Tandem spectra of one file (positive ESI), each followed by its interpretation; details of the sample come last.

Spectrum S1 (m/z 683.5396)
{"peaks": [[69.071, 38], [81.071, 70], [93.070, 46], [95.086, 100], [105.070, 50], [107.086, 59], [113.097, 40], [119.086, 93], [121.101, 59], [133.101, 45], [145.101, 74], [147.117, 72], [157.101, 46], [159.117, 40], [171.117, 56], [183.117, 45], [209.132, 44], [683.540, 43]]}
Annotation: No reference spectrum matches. Formula: undetermined. Small ions: 159.117 C12H15+, 133.101 C10H13+, 121.101 C9H13+, 119.086 C9H11+, 113.097 C7H13O+, 107.086 C8H11+, 105.070 C8H9+, 95.086 C7H11+, 93.070 C7H9+, 81.071 C6H9+, 69.071 C5H9+. RT = 11.9 min

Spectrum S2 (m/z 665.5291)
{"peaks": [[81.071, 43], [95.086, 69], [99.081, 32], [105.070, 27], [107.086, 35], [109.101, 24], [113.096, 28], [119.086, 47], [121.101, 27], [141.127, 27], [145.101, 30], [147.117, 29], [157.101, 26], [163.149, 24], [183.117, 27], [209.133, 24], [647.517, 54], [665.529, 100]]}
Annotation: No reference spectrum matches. Formula: undetermined. Small ions: 163.149 C12H19+, 147.117 C11H15+, 121.101 C9H13+, 119.086 C9H11+, 113.096 C7H13O+, 109.101 C8H13+, 107.086 C8H11+, 105.070 C8H9+, 99.081 C6H11O+, 95.086 C7H11+, 81.071 C6H9+. RT = 11.9 min

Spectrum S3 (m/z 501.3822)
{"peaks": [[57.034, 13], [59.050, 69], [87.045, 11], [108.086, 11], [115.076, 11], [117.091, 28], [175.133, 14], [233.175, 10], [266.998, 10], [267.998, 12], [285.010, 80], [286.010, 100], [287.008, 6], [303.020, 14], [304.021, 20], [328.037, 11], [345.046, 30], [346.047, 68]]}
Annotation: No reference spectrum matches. Formula: undetermined. Small ions: 117.091 C6H13O2+, 115.076 C6H11O2+, 87.045 C4H7O2+. RT = 11.9 min

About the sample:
Organism: Natronolimnobius baerhuensis
MS platform: Q Exactive
Material: archaeal cells, intact polar lipids
Strain: JCM 12253
Dataset: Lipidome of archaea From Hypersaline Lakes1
